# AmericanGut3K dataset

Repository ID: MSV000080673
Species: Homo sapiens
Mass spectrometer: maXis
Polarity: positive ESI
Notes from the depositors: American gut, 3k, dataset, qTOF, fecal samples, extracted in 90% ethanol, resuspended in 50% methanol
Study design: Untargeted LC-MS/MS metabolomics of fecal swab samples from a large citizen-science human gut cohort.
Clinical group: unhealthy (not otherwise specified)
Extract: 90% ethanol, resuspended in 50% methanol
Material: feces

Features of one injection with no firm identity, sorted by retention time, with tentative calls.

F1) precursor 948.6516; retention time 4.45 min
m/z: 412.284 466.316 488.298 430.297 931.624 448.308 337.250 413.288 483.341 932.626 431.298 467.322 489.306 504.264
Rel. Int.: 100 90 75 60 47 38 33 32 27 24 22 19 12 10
[2M+NH4]+ of C26H43NO6; probably glycocholic acid, CC(CCC(=O)NCC(=O)O)C1CCC2C3C(O)CC4CC(O)CCC4(C)C3CC(O)C12C or a near isomer. This ion alone may not settle the call.
Assigned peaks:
931.624 C52H87N2O12+ (NH3 lost)
504.264 C33H34N3O2+
489.306 C25H45O9+
488.298 C25H44O9+•
483.341 C26H47N2O6+
466.316 C26H44NO6+
448.308 C29H40N2O2+•
430.297 C29H38N2O+•
412.284 C26H38NO3+
337.250 C22H31N3+•

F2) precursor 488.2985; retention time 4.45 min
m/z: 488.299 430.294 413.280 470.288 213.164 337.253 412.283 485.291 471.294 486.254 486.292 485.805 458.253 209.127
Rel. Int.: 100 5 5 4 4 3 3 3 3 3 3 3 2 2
Composition C26H43NNaO6+; not identified further.

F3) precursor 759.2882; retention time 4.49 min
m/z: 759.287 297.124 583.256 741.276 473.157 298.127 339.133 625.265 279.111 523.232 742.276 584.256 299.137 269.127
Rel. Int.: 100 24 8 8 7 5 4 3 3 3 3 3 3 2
Ion formula probably C39H43N4O12+.
Assigned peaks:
759.287 precursor
741.276 C39H41N4O11+ (H2O lost)
625.265 C35H37N4O7+
583.256 C38H35N2O4+
473.157 C26H23N3O6+•
339.133 C19H19N2O4+
297.124 C17H17N2O3+

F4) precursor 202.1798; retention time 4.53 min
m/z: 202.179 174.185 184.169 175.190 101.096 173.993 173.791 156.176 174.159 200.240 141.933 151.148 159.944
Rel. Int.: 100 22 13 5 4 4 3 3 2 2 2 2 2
Likely formula C11H23NO2 ([M+H]+, ion C11H24NO2+). A better scan would help confirm this.
Assigned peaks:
202.179 precursor
184.169 C11H22NO+ (H2O lost)
174.185 C10H24NO+ (CO lost)
101.096 C6H13O+

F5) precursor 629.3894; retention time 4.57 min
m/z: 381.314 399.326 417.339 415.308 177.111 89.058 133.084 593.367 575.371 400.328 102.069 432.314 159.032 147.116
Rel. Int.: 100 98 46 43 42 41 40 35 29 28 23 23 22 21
Ion formula probably C33H57O11+. This ion alone may not settle the call.

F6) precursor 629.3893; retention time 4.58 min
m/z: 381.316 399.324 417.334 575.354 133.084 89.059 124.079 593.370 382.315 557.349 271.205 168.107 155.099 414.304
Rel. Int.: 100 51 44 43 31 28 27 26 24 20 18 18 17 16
Ion formula probably C33H57O11+. This ion alone may not settle the call.

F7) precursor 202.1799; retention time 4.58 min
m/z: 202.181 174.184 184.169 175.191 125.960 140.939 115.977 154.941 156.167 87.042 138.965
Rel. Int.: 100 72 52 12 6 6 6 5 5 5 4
Composition C11H24NO2+; not identified further. A better scan would help confirm this.

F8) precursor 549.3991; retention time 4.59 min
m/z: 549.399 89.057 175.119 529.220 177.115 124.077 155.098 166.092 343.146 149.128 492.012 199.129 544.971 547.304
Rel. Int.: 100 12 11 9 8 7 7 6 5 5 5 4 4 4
Small ions: 149.128 C6H17N2O2+.

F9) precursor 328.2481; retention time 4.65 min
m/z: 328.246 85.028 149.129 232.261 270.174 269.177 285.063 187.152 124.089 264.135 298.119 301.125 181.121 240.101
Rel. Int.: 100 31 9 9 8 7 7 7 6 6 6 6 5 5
Ion formula probably C18H34NO4+.

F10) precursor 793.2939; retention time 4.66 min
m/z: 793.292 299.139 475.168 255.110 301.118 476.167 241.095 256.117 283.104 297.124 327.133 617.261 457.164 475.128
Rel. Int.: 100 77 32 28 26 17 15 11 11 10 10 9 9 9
Mass differences fit C6H8O6 to 617.261.

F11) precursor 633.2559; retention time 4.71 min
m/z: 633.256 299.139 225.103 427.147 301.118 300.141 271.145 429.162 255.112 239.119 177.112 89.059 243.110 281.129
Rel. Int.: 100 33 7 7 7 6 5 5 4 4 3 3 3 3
Ion formula probably C33H37N4O9+. This spectrum alone may not be enough to confirm it.
Assigned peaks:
633.256 precursor
429.162 C17H25N4O9+
301.118 C16H17N2O4+
299.139 C17H19N2O3+
255.112 C15H15N2O2+

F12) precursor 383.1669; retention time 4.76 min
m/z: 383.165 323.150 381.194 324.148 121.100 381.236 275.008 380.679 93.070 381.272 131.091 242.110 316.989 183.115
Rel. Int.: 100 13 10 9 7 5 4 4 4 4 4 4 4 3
Ion formula probably C17H28NaO8+. A better scan would help confirm this.

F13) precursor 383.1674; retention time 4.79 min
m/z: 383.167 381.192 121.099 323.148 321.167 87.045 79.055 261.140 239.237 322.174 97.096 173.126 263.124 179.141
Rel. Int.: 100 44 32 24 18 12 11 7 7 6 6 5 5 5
Ion formula probably C17H28NaO8+.
Assigned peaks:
383.167 precursor
323.148 C17H23O6+ (H5NaO2 lost)
321.167 C16H26NaO5+ (CH2O3 lost)
263.124 C13H20NaO4+
179.141 C10H20NaO+
79.055 C6H7+

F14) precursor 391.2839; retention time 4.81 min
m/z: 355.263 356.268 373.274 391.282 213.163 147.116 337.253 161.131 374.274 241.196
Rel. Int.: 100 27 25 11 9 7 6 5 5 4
[M+H-H2O]+ of C24H40O5; probably cholic acid, CC(CCC(=O)O)C1CCC2C3C(O)CC4CC(O)CCC4(C)C3CC(O)C12C or a near isomer. Likely class: Steroids and steroid derivatives.
Ranked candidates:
cholic acid, CC(CCC(=O)O)C1CCC2C3C(O)CC4CC(O)CCC4(C)C3CC(O)C12C as [M+H-H2O]+ 0.36
CC(CCC(=O)O)C1CCC2C3CCC4CC(O)CCC4(C)C34OC4CC12C as [M+H]+ 0.04
3beta-Hydroxy-11-oxo-5beta-cholan-24-oic Acid, CC(CCC(=O)O)C1CCC2C3CCC4CC(O)CCC4(C)C3C(=O)CC12C as [M+H]+ 0.04
CC(CCC(=O)O)C1CCC2C3C(O)CC4CC(O)CCC4(C)C3C(O)CC12C as [M+H-H2O]+ 0.04
3alpha,12alpha,15alpha-Trihydroxy-5beta-cholan-24-oic Acid, CC(CCC(=O)O)C1CC(O)C2C3CCC4CC(O)CCC4(C)C3CC(O)C12C as [M+H-H2O]+ 0.04
not listed 0.48
Assigned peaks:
391.282 precursor
355.263 C24H35O2+ (2 H2O lost)
337.253 C24H33O+ (3 H2O lost)
213.163 C16H21+
147.116 C11H15+

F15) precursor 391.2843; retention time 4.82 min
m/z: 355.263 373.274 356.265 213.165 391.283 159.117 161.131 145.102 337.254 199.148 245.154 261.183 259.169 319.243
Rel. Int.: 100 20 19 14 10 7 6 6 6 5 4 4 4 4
[M+H-H2O]+ of C24H40O5; probably cholic acid, CC(CCC(=O)O)C1CCC2C3C(O)CC4CC(O)CCC4(C)C3CC(O)C12C or a near isomer. Likely class: Steroids and steroid derivatives.
Ranked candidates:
cholic acid, CC(CCC(=O)O)C1CCC2C3C(O)CC4CC(O)CCC4(C)C3CC(O)C12C as [M+H-H2O]+ 0.36
CC(CCC(=O)O)C1CCC2C3CCC4CC(O)CCC4(C)C34OC4CC12C as [M+H]+ 0.04
3beta-Hydroxy-11-oxo-5beta-cholan-24-oic Acid, CC(CCC(=O)O)C1CCC2C3CCC4CC(O)CCC4(C)C3C(=O)CC12C as [M+H]+ 0.04
CC(CCC(=O)O)C1CCC2C3C(O)CC4CC(O)CCC4(C)C3C(O)CC12C as [M+H-H2O]+ 0.04
3alpha,12alpha,15alpha-Trihydroxy-5beta-cholan-24-oic Acid, CC(CCC(=O)O)C1CC(O)C2C3CCC4CC(O)CCC4(C)C3CC(O)C12C as [M+H-H2O]+ 0.04
not listed 0.48
Assigned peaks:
391.283 precursor
355.263 C24H35O2+ (2 H2O lost)
259.169 C17H23O2+
245.154 C16H21O2+
199.148 C15H19+
159.117 C12H15+
145.102 C11H13+
